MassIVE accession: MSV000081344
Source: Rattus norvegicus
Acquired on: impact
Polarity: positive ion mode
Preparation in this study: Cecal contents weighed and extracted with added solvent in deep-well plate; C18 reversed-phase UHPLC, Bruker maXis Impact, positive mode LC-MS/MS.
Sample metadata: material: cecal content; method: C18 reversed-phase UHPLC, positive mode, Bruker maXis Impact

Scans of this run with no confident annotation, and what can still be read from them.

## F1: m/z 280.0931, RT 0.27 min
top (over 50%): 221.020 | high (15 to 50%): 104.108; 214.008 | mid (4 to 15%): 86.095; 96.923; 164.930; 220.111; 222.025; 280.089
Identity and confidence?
[M+Na]+ of C8H20NO6P; probably Glycero-3-phosphocholine, C[N+](C)(C)CCOP(=O)([O-])OCC(O)CO or a near isomer. This scan alone may not settle the call.
Structure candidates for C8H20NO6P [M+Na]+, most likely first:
Glycero-3-phosphocholine, C[N+](C)(C)CCOP(=O)([O-])OCC(O)CO 42%
beta-glycerylphosphocholine, C[N+](C)(C)CCOP(=O)([O-])OC(CO)CO 9%
other 49%
Peak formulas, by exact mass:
280.089 = precursor
221.020 = C5H11NaO6P+ (C3H9N lost)
104.108 = C5H14NO+

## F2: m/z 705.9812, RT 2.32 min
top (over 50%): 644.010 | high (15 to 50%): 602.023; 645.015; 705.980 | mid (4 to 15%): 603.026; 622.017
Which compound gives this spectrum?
No confident match or formula.

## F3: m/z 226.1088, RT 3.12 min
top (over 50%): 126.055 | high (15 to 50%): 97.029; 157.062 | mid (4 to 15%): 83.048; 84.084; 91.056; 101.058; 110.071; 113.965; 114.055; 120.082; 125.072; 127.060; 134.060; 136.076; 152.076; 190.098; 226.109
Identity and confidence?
C11H16NO4+; most likely C11H15NO4 as [M+H]+. No structure assigned. This scan alone may not settle the call.
Structure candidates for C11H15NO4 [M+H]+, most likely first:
5-(3-hydroxy-2-methyl-4-oxo-1-pyridinyl)pentanoic acid, Cc1c(O)c(=O)ccn1CCCCC(=O)O 18%
other 82%
Peak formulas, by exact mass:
226.109 = precursor
136.076 = C8H10NO+ (C3H6O3 lost)
134.060 = C8H8NO+ (C3H8O3 lost)
126.055 = C6H8NO2+
114.055 = C5H8NO2+
97.029 = C5H5O2+

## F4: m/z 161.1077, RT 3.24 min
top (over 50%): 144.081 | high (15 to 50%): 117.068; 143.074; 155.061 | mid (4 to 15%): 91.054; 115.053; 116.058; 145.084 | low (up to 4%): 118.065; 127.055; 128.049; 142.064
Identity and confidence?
Likely Tryptamine, NCCc1c[nH]c2ccccc12 (C10H12N2, [M+H]+). Class: Indoles and derivatives.
Structure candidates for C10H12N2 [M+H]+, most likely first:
Tryptamine, NCCc1c[nH]c2ccccc12 83%
other 17%
Peak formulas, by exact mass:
144.081 = C10H10N+ (NH3 lost)
143.074 = C10H9N+•
91.054 = C7H7+ (C3H6N2 lost)

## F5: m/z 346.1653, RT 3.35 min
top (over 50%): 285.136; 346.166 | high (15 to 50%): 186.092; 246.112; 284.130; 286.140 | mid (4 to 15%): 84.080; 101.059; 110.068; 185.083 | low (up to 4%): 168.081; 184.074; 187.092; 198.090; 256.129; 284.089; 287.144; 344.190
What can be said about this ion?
Ranked ion formulas (unconfirmed): C19H24NO5+ 0.91. If right, neutral C19H23NO5, [M+H]+. Assuming C19H24NO5+: fragments: 284.130 C17H18NO3+, 246.112 C14H16NO3+, 186.092 C12H12NO+, 101.059 C5H9O2+.

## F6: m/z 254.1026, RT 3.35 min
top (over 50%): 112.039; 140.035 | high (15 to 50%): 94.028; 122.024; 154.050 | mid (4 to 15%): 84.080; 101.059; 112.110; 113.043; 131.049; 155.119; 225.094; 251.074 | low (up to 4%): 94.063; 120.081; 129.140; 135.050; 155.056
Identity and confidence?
C12H16NO5+; most likely C12H15NO5 as [M+H]+. No structure assigned.
Peak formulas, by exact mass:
154.050 = C7H8NO3+
140.035 = C6H6NO3+
131.049 = C9H7O+
122.024 = C6H4NO2+
112.039 = C5H6NO2+
94.028 = C5H4NO+
84.080 = C5H10N+

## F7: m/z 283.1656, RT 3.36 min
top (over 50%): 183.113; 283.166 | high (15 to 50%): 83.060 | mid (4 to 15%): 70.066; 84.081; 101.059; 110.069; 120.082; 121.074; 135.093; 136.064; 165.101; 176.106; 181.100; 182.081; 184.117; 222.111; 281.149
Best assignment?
Low-mass fragments fit 120.082 C8H10N+, 84.081 C5H10N+, 83.060 C4H7N2+. Ranked ion formulas (unconfirmed): C14H23N2O4+ 0.28.

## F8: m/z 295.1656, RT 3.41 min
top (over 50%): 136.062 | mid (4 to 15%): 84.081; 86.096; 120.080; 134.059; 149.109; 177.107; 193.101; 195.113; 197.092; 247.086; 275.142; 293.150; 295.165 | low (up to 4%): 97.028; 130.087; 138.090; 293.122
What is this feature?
Composition C15H23N2O4+; not identified further. This scan alone may not settle the call.

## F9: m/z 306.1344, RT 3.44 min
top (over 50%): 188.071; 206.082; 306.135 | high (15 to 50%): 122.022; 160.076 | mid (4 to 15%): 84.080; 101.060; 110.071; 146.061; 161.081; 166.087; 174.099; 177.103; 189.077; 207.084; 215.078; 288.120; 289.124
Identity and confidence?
Ion formula probably C16H20NO5+.
Peak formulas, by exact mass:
306.135 = precursor
206.082 = C11H12NO3+
188.071 = C11H10NO2+
166.087 = C9H12NO2+
160.076 = C10H10NO+
146.061 = C9H8NO+
101.060 = C5H9O2+
84.080 = C5H10N+

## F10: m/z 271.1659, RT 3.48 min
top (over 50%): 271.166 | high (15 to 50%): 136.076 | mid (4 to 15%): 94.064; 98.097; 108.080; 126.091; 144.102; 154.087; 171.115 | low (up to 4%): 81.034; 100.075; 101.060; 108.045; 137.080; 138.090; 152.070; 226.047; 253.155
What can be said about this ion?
C13H23N2O4+; most likely C13H22N2O4 as [M+H]+. No structure assigned.
Structure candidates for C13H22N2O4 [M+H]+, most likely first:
O=C(O)CCCCN=CCC=NCCCCC(=O)O (in silico) 10%
other 90%
Peak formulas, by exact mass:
271.166 = precursor
253.155 = C13H21N2O3+ (H2O lost)
154.087 = C8H12NO2+
152.070 = C8H10NO2+
144.102 = C7H14NO2+
136.076 = C8H10NO+
126.091 = C7H12NO+
108.080 = C7H10N+
108.045 = C6H6NO+
101.060 = C5H9O2+
100.075 = C5H10NO+
98.097 = C6H12N+
94.064 = C6H8N+
81.034 = C5H5O+

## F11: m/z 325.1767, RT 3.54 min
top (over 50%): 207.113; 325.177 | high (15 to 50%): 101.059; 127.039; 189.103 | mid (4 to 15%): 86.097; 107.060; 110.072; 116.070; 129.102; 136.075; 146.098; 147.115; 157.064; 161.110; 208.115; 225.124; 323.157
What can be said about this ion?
Ion formula probably C16H25N2O5+.
Peak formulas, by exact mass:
325.177 = precursor
225.124 = C11H17N2O3+
207.113 = C11H15N2O2+
189.103 = C11H13N2O+
136.075 = C8H10NO+
129.102 = C6H13N2O+
127.039 = C6H7O3+
116.070 = C5H10NO2+
101.059 = C5H9O2+
86.097 = C5H12N+

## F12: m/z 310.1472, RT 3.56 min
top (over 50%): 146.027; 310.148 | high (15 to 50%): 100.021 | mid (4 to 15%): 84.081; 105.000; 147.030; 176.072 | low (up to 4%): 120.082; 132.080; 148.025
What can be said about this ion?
Ion formula probably C16H24NO3S+. This scan alone may not settle the call.
Structure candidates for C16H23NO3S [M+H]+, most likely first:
CCC(C)(C)c1ccc(OCC2NC(C(=O)O)CS2)cc1 21%
Cc1ccc(C(C)(C)C)c(OCC2NC(C(=O)O)CS2)c1 4%
other 75%
Peak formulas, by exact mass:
310.148 = precursor
176.072 = C10H10NO2+
146.027 = C5H8NO2S+
100.021 = C4H6NS+
84.081 = C5H10N+

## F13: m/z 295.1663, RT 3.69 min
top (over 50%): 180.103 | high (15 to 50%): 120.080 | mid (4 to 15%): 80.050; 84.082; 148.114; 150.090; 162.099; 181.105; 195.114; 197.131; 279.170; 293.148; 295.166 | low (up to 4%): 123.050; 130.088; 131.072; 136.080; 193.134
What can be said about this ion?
Composition C15H23N2O4+; not identified further. This scan alone may not settle the call.
Peak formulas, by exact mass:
295.166 = precursor
180.103 = C10H14NO2+
120.080 = C8H10N+
84.082 = C5H10N+
80.050 = C5H6N+

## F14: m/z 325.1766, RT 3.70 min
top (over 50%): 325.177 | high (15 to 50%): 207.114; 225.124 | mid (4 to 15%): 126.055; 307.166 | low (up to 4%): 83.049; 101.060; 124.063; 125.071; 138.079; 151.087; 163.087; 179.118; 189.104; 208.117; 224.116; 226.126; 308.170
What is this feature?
C16H25N2O5+; most likely C16H24N2O5 as [M+H]+. No structure assigned. This scan alone may not settle the call.
Peak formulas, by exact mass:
325.177 = precursor
307.166 = C16H23N2O4+ (H2O lost)
225.124 = C11H17N2O3+
207.114 = C11H15N2O2+
163.087 = C9H11N2O+
126.055 = C6H8NO2+
125.071 = C6H9N2O+
101.060 = C5H9O2+

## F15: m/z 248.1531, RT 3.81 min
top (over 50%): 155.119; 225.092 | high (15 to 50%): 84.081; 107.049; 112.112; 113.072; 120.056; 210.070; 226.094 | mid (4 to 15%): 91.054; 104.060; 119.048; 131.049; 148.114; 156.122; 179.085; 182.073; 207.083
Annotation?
Low-mass fragments fit 155.119 C8H15N2O+, 112.112 C7H14N+, 84.081 C5H10N+.

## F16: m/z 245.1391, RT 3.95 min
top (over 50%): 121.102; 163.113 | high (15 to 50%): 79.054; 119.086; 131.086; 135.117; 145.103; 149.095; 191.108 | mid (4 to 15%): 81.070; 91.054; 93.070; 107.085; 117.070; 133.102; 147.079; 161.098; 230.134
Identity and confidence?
C12H21O5+; most likely C12H20O5 as [M+H]+. No structure assigned.
Peak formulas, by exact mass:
191.108 = C12H15O2+ (3 H2O lost)
149.095 = C10H13O+ (C2H8O4 lost)
135.117 = C10H15+
133.102 = C10H13+
131.086 = C10H11+
121.102 = C9H13+
119.086 = C9H11+
117.070 = C9H9+
107.085 = C8H11+
93.070 = C7H9+
91.054 = C7H7+
81.070 = C6H9+
79.054 = C6H7+

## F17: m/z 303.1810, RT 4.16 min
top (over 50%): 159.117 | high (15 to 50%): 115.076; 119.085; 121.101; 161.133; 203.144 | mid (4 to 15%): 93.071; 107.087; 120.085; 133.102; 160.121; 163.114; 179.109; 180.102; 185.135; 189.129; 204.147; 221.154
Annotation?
Ion formula probably C15H27O6+.
Peak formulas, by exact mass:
221.154 = C14H21O2+ (CH6O4 lost)
203.144 = C14H19O+
189.129 = C13H17O+
161.133 = C12H17+
159.117 = C12H15+
133.102 = C10H13+
121.101 = C9H13+
119.085 = C9H11+
115.076 = C6H11O2+
107.087 = C8H11+
93.071 = C7H9+

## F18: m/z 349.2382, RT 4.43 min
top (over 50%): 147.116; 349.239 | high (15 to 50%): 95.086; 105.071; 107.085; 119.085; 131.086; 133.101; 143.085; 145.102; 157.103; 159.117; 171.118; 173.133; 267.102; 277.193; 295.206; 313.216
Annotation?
Composition C21H33O4+; not identified further.
Peak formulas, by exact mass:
349.239 = precursor
313.216 = C21H29O2+ (2 H2O lost)
295.206 = C21H27O+ (3 H2O lost)
173.133 = C13H17+
171.118 = C13H15+
159.117 = C12H15+
145.102 = C11H13+
143.085 = C11H11+
133.101 = C10H13+
131.086 = C10H11+
119.085 = C9H11+
95.086 = C7H11+

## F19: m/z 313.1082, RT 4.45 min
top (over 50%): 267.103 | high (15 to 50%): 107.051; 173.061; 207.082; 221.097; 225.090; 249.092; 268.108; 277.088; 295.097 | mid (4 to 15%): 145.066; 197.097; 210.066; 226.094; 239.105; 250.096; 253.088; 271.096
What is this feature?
Ion formula probably C18H17O5+. Another ion of the same compound would help confirm this.
Peak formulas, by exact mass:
295.097 = C18H15O4+ (H2O lost)
271.096 = C16H15O4+ (C2H2O lost)
267.103 = C17H15O3+ (CH2O2 lost)
249.092 = C17H13O2+ (CH2O2 + H2O lost)
221.097 = C16H13O+ (C2H4O4 lost)
197.097 = C14H13O+
173.061 = C11H9O2+
145.066 = C10H9O+

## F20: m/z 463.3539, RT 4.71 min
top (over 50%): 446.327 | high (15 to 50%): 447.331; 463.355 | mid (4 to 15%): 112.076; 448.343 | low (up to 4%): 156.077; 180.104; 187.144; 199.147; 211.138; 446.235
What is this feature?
Ion formula probably C27H47N2O4+.
Peak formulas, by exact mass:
463.355 = precursor
446.327 = C27H44NO4+ (NH3 lost)
112.076 = C6H10NO+

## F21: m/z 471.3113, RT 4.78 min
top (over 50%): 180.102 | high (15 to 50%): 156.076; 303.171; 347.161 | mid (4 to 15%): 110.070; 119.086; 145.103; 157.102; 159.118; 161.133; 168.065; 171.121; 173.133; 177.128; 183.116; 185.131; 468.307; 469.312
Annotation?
Low-mass fragments fit 173.133 C13H17+, 161.133 C12H17+, 157.102 C12H13+, 156.076 C6H10N3O2+, 119.086 C9H11+.

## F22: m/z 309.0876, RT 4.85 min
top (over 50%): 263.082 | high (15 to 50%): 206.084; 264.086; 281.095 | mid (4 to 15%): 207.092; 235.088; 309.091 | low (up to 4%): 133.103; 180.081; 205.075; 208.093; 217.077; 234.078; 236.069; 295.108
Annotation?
Likely Flazin, O=C(O)c1cc2c([nH]c3ccccc32)c(-c2ccc(CO)o2)n1 (C17H12N2O4, [M+H]+). Class: Harmala alkaloids.
Structure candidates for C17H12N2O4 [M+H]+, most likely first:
Flazin, O=C(O)c1cc2c([nH]c3ccccc32)c(-c2ccc(CO)o2)n1 81%
other 19%
Peak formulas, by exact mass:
309.091 = precursor
263.082 = C16H11N2O2+ (CH2O2 lost)
235.088 = C15H11N2O+ (C2H2O3 lost)
207.092 = C14H11N2+
206.084 = C14H10N2+•

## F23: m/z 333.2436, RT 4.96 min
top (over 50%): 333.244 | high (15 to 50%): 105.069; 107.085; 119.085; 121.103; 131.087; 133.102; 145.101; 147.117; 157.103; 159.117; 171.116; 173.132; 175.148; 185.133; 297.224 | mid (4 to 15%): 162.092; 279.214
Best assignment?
Composition C21H33O3+; not identified further. Class: Steroids and steroid derivatives.
Peak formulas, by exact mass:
333.244 = precursor
185.133 = C14H17+
175.148 = C13H19+
173.132 = C13H17+
159.117 = C12H15+
147.117 = C11H15+
145.101 = C11H13+
133.102 = C10H13+
131.087 = C10H11+
119.085 = C9H11+
107.085 = C8H11+

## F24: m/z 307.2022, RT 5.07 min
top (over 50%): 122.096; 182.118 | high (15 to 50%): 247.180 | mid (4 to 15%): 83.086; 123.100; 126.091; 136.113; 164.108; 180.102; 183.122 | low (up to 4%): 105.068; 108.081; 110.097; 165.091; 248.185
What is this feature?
Ion formula probably C17H27N2O3+.
Peak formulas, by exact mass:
247.180 = C15H23N2O+ (C2H4O2 lost)
182.118 = C10H16NO2+
180.102 = C10H14NO2+
164.108 = C10H14NO+
126.091 = C7H12NO+
122.096 = C8H12N+
83.086 = C6H11+

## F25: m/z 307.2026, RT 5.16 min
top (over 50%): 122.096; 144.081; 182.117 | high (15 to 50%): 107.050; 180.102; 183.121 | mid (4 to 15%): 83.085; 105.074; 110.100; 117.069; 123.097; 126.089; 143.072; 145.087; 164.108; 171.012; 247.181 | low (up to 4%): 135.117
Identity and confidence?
Precursor loses C2H4O2 to 247.181. Low-mass fragments fit 164.108 C10H14NO+, 144.081 C10H10N+, 122.096 C8H12N+, 107.050 C7H7O+. Ranked ion formulas (unconfirmed): C17H27N2O3+ 0.43.
